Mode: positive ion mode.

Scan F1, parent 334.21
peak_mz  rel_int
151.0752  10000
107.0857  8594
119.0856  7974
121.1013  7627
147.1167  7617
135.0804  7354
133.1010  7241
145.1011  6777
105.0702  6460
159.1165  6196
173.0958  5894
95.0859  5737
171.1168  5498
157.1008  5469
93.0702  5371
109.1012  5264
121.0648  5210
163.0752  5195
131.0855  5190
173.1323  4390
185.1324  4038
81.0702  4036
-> Small ions: 147.1167 C11H15+, 135.0804 C9H11O+, 133.1010 C10H13+, 131.0855 C10H11+, 121.0648 C8H9O+, 119.0856 C9H11+, 109.1012 C8H13+, 107.0857 C8H11+, 105.0702 C8H9+, 95.0859 C7H11+, 93.0702 C7H9+, 81.0702 C6H9+. It comes off at 216 s.

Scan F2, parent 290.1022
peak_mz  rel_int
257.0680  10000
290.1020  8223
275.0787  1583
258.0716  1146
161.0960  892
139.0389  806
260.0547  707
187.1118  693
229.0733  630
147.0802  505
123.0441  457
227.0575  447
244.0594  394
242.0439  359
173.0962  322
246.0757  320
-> Small ions: 161.0960 C11H13O+, 147.0802 C10H11O+, 139.0389 C7H7O3+. It comes off at 215 s.

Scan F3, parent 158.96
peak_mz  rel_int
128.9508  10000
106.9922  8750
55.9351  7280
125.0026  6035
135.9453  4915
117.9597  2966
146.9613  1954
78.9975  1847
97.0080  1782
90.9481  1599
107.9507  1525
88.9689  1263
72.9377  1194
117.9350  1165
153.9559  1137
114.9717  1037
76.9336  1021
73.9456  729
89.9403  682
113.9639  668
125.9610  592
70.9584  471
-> Likely inorganic or metal-containing ion. (p = 0.80). It comes off at 223 s.

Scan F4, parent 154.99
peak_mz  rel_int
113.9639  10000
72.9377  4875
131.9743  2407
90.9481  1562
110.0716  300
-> Likely inorganic or metal-containing ion. (p = 0.80). It comes off at 216 s.

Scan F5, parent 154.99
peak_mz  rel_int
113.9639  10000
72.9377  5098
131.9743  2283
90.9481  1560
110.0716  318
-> Likely inorganic or metal-containing ion. (p = 0.80). It comes off at 223 s.

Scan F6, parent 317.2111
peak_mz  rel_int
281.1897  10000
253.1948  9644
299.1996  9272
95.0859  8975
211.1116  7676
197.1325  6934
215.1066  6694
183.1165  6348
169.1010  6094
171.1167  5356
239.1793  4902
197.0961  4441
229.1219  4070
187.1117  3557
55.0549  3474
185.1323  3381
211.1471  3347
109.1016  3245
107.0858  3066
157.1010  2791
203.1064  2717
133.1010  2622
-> Small ions: 171.1167 C13H15+, 169.1010 C13H13+, 157.1010 C12H13+, 133.1010 C10H13+, 109.1016 C8H13+, 107.0858 C8H11+, 95.0859 C7H11+. It comes off at 224 s.

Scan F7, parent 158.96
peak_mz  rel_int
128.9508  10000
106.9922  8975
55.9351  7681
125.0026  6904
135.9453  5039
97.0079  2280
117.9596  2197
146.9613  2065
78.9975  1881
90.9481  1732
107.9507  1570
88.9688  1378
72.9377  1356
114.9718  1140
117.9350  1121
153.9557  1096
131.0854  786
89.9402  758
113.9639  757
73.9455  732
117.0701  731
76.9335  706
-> Likely inorganic or metal-containing ion. (p = 0.80). It comes off at 216 s.

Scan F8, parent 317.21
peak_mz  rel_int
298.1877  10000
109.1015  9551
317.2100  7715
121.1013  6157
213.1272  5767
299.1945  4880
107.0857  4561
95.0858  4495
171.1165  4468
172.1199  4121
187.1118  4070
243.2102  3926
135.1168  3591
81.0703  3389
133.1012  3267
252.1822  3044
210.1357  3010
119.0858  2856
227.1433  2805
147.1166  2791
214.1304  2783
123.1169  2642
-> Small ions: 172.1199 C6H14N5O+, 147.1166 C11H15+, 135.1168 C10H15+, 133.1012 C10H13+, 123.1169 C9H15+, 119.0858 C9H11+, 109.1015 C8H13+, 107.0857 C8H11+, 95.0858 C7H11+, 81.0703 C6H9+. It comes off at 220 s.

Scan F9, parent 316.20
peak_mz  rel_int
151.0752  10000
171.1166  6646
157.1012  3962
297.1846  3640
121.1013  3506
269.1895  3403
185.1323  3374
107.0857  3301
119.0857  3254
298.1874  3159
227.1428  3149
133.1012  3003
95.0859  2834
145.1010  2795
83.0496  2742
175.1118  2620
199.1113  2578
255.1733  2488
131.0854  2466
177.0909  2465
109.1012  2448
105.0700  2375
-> Best ion formula, uncertain: C20H27O3+. What was isolated is the M+1 isotope of that ion. (p = 0.70). It comes off at 217 s.

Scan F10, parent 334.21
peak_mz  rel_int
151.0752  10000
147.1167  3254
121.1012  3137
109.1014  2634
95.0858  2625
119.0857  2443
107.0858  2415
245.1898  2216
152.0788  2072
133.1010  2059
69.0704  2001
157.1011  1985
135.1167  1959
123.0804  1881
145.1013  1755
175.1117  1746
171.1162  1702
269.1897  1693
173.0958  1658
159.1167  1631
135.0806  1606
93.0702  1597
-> Best ion formula, uncertain: C20H29O4+. What was isolated is the M+1 isotope of that ion. (p = 0.73). It comes off at 220 s.

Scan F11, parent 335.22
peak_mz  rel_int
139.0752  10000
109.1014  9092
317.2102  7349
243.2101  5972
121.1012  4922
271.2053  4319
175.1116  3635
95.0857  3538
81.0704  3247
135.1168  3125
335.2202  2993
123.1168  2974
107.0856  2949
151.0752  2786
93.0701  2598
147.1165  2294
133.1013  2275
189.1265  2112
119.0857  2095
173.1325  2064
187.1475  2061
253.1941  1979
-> Small ions: 173.1325 C13H17+, 135.1168 C10H15+, 133.1013 C10H13+, 123.1168 C9H15+, 119.0857 C9H11+, 109.1014 C8H13+, 107.0856 C8H11+, 95.0857 C7H11+, 93.0701 C7H9+, 81.0704 C6H9+. It comes off at 221 s.

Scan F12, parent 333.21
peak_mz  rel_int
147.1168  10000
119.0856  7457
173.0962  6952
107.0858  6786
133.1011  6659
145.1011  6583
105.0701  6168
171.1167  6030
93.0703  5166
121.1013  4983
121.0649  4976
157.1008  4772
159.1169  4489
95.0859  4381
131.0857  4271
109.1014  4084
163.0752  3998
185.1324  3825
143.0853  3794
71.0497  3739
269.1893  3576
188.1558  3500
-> Small ions: 171.1167 C13H15+, 159.1169 C12H15+, 147.1168 C11H15+, 145.1011 C11H13+, 133.1011 C10H13+, 131.0857 C10H11+, 121.0649 C8H9O+, 119.0856 C9H11+, 109.1014 C8H13+, 107.0858 C8H11+, 105.0701 C8H9+, 95.0859 C7H11+, 93.0703 C7H9+, 71.0497 C4H7O+. It comes off at 215 s.

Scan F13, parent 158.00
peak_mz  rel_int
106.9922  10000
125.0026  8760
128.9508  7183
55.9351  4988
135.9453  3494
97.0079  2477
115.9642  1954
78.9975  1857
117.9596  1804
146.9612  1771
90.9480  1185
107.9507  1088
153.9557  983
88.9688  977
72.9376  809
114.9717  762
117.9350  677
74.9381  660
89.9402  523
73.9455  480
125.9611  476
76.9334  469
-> Likely inorganic or metal-containing ion. (p = 0.80). It comes off at 221 s.

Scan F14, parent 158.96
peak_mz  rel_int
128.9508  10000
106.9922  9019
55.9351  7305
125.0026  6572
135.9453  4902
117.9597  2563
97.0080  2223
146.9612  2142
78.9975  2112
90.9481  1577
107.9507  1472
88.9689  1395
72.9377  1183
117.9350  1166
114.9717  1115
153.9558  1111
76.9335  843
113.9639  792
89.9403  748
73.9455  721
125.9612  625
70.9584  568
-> Likely inorganic or metal-containing ion. (p = 0.80). It comes off at 220 s.

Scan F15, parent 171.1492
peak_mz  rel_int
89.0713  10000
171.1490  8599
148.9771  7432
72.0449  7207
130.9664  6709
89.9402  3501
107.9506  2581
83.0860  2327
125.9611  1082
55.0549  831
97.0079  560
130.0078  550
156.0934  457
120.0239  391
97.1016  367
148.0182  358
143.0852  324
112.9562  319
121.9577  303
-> Small ions: 89.0713 C3H9N2O+, 83.0860 C6H11+, 72.0449 C3H6NO+. It comes off at 216 s.

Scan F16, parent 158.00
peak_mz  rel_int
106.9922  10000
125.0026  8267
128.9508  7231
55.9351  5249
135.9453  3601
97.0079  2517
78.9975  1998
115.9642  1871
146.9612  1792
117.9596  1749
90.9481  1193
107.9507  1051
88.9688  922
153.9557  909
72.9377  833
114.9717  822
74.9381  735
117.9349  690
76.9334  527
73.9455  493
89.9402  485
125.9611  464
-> Likely inorganic or metal-containing ion. (p = 0.80). It comes off at 217 s.

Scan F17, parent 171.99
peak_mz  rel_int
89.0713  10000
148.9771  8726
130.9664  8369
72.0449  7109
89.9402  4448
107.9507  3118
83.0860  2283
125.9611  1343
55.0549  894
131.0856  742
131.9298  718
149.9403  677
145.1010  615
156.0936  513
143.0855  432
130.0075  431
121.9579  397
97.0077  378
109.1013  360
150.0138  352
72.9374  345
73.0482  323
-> Likely inorganic or metal-containing ion. (p = 0.80). It comes off at 216 s.

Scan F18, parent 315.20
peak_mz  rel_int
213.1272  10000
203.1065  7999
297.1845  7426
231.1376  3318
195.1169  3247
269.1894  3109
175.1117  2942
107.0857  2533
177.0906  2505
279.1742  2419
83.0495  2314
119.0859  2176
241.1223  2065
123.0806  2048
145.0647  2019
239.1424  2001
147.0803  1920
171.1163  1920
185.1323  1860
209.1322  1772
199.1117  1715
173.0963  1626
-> Likely calcium adduct ion: CaC16H34NCl+. (p = 0.51). It comes off at 224 s.

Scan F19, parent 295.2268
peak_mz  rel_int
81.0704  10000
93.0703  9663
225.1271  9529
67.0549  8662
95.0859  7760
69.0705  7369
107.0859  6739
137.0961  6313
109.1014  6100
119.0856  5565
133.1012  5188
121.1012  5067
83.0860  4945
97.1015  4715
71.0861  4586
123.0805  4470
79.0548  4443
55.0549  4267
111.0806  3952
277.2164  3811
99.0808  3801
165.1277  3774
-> Small ions: 165.1277 C11H17O+, 137.0961 C9H13O+, 133.1012 C10H13+, 123.0805 C8H11O+, 119.0856 C9H11+, 111.0806 C7H11O+, 109.1014 C8H13+, 107.0859 C8H11+, 99.0808 C6H11O+, 97.1015 C7H13+, 95.0859 C7H11+, 93.0703 C7H9+, 83.0860 C6H11+, 81.0704 C6H9+, 79.0548 C6H7+, 71.0861 C5H11+. It comes off at 218 s.

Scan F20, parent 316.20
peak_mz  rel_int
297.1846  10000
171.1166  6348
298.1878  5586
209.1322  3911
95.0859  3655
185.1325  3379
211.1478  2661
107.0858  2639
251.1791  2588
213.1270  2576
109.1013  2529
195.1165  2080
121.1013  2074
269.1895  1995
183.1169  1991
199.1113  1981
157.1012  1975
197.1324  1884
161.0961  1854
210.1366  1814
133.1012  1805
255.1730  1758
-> Best ion formula, uncertain: C20H27O3+. What was isolated is the M+1 isotope of that ion. (p = 0.65). It comes off at 220 s.

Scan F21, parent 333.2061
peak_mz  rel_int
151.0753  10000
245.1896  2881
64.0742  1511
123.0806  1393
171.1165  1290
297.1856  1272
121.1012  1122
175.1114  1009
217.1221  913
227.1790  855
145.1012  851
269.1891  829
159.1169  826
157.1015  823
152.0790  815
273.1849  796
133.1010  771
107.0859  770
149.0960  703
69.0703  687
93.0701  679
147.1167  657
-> Small ions: 159.1169 C12H15+, 157.1015 C12H13+, 149.0960 C10H13O+, 147.1167 C11H15+, 145.1012 C11H13+, 133.1010 C10H13+, 123.0806 C8H11O+, 107.0859 C8H11+, 93.0701 C7H9+, 69.0703 C5H9+. It comes off at 218 s.

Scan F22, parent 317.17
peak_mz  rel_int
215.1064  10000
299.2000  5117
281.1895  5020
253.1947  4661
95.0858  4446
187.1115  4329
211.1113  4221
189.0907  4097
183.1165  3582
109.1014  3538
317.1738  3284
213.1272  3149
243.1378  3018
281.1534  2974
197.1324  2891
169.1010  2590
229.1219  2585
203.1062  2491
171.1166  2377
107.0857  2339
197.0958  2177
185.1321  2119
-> Likely calcium adduct ion: CaC14H31NO2S+. (p = 0.57). It comes off at 222 s.

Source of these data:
Species: Euphorbiaceae
MS platform: Q-Exactive Plus
Preparation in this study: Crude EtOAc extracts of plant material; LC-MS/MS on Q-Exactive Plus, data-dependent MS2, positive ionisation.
Extract: ethyl acetate
Setting: New Caledonia
Method: Q-Exactive Plus, ddMS2, positive mode
Material: plant crude extract
Title: New Caledonian Euphorbiaceae part2
